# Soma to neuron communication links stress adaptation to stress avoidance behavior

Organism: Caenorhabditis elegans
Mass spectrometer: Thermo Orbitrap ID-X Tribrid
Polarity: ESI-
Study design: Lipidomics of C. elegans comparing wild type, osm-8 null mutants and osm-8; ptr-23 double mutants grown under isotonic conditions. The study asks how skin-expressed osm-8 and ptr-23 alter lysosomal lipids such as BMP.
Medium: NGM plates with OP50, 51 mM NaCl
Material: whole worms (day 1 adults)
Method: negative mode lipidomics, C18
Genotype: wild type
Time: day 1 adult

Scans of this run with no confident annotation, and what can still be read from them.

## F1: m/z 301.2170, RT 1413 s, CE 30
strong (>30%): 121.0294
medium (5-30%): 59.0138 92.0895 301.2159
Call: Ion C20H29O2-, likely [M-H]- of C20H30O2; structure open. (p = 0.71) The spectrum may be mixed.
Peak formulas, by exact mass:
  59.0138 = C2H3O2-
  121.0294 = C7H5O2- (loss of C13H24)
  301.2159 = C20H29O2- precursor

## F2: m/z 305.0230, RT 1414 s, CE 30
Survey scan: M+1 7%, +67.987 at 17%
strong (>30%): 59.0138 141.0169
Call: Likely salt cluster ion: C8H12O8Na3-. (p = 0.97)

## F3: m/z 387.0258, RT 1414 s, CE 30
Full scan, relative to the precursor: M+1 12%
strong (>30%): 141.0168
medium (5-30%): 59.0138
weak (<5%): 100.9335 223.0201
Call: Likely salt cluster ion: C10H15O10Na4-. (p = 0.86)

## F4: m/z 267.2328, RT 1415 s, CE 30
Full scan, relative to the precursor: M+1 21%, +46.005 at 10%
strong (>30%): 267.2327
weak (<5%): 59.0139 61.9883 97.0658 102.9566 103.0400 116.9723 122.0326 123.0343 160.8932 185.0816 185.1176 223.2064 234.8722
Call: Ion formula probably C17H31O2-.

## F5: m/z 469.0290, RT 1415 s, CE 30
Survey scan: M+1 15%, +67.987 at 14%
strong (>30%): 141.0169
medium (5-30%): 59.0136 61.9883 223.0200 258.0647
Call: Likely salt cluster ion: C12H18O12Na5-. (p = 0.92)

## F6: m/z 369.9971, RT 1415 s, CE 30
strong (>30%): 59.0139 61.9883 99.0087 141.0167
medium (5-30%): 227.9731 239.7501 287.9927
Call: Likely magnesium adduct ion: MgC16H9NO6Cl-. (p = 0.51) The spectrum may be mixed.

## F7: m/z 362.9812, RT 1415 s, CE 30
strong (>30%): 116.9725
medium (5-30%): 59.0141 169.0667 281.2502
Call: Likely salt cluster ion: C8H12O8ClNa4-. (p = 0.89) The spectrum may be mixed.

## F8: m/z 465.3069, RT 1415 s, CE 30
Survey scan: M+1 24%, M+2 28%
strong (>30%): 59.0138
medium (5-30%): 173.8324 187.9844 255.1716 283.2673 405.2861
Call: Mass differences fit C2H4O2 to 405.2861. No confident formula. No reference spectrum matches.

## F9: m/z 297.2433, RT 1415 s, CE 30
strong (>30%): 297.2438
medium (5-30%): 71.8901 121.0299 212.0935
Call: Ion formula probably C18H33O3-. The spectrum may be mixed.

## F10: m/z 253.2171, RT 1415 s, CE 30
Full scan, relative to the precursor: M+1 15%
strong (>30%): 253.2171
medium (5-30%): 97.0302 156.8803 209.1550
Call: Ion C16H29O2-, likely [M-H]- of C16H30O2; structure open. (p = 0.73).
Peak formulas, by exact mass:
  97.0302 = C5H5O2- (loss of C11H24)
  209.1550 = C13H21O2- (loss of C3H8)
  253.2171 = C16H29O2- precursor

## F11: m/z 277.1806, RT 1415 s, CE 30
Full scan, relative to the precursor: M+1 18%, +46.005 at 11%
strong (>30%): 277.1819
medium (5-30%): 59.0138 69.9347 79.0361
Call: Ion formula C17H25O3-; adduct and structure open.

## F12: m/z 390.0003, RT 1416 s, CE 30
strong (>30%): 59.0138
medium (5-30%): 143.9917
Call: Likely salt cluster ion: C8H12NO11Na4-. (p = 0.97) The spectrum may be mixed.

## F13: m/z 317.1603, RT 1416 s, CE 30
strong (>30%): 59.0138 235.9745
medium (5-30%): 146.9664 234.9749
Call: Ion formula probably C15H25O7-. A better scan would help confirm this. (p = 0.78) The spectrum may be mixed.
Peak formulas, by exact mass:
  59.0138 = C2H3O2-

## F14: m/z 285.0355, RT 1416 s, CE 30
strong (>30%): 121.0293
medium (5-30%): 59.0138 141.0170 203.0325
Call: Tentative formulas, best first: C10H9N2O8- (54% of fragment height). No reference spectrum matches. The spectrum may be mixed.

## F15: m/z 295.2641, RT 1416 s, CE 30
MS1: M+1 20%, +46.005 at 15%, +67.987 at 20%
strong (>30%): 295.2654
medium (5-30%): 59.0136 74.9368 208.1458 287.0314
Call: Ion formula C19H35O2-; adduct and structure open. A better scan would help confirm this.

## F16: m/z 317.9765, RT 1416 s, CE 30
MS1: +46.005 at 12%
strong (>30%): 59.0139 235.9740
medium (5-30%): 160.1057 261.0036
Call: Likely salt cluster ion: C6H11NO8PNaK-. A better scan would help confirm this. (p = 0.93)

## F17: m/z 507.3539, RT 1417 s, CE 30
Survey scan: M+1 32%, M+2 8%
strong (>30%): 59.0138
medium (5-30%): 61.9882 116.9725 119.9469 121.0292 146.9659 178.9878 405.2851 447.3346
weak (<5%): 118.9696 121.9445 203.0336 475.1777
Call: No confident formula. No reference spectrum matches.

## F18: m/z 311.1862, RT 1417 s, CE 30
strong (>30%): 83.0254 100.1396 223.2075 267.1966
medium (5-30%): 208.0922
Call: Ion formula probably C17H27O5-. (p = 0.70) The spectrum may be mixed.
Candidates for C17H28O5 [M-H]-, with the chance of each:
  0.48 COC(C)(C)CCCC(C)CC=C(C(=O)O)C(C)=CC(=O)O
  0.05 5-oxo-2-(1-oxododecan-2-yl)oxolane-2-carboxylic acid, CCCCCCCCCCC(C=O)C1(C(=O)O)CCC(=O)O1
  0.47 not listed
Peak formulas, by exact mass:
  223.2075 = C15H27O- (loss of C2O4)
  267.1966 = C16H27O3- (loss of CO2)

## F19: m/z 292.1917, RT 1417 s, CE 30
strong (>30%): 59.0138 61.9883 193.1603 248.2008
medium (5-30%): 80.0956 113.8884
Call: Ion formula probably C17H26NO3-. Another ion of the same compound would help confirm this. (p = 0.86) The spectrum may be mixed.
Peak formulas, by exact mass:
  59.0138 = C2H3O2-
  193.1603 = C13H21O- (loss of C4H5NO2)

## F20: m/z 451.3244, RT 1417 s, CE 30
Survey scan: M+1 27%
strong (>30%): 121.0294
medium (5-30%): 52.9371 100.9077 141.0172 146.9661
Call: Tentative formulas, best first: C27H47O3S- (44% of fragment height). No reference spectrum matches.

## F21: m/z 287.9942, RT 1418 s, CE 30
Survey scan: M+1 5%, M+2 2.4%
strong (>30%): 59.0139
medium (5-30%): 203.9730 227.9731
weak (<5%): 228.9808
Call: Mass differences fit C2H4O2 to 227.9731. Tentative formulas, best first: C8H8N3O5P2- (100% of fragment height). If right, neutral C8H9N3O5P2, [M-H]-. Assuming C8H8N3O5P2-: fragment formulas: 227.9731 C6H4N3O3P2-, 203.9730 C4H4N3O3P2-, 59.0139 C2H3O2-. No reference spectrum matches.

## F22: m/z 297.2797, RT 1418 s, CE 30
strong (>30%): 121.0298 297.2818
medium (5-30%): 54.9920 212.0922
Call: Ion formula probably C19H37O2-. The spectrum may be mixed.

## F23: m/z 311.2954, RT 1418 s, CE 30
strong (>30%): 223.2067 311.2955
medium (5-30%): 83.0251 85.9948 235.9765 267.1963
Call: Ion C20H39O2-, likely [M-H]- of C20H40O2; structure open. The spectrum may be mixed.

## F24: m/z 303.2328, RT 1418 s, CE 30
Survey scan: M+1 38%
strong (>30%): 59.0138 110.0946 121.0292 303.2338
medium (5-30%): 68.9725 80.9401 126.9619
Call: Ion formula probably C20H31O2-. (p = 0.89).
Peak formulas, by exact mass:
  59.0138 = C2H3O2-
  121.0292 = C7H5O2- (loss of C13H26)
  303.2338 = C20H31O2- precursor

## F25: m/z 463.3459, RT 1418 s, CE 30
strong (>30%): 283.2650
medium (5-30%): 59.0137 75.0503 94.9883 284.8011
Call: Tentative formulas, best first: C25H51O5S- (58% of fragment height). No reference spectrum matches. The spectrum may be mixed.

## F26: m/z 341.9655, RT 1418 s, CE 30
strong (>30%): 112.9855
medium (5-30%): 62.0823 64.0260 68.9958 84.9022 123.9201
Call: Likely inorganic or metal-containing ion. (p = 0.65) The spectrum may be mixed.

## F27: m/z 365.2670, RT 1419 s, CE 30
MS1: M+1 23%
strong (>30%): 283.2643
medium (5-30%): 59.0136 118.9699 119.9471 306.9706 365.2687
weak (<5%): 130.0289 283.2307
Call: Ion formula probably C20H38NaO4-. Another ion of the same compound would help confirm this. (p = 0.87).
Peak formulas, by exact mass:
  59.0136 = C2H3O2-
  283.2643 = C18H35O2- (loss of C2H3NaO2)
  365.2687 = C20H38NaO4- precursor

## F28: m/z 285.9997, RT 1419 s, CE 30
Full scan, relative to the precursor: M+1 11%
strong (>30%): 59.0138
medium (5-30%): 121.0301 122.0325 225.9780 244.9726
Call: Mass differences fit C2H4O2 to 225.9780. No confident formula. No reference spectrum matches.

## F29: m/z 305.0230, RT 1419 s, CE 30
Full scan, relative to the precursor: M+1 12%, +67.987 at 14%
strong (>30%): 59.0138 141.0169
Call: Likely salt cluster ion: C8H12O8Na3-. (p = 0.97)
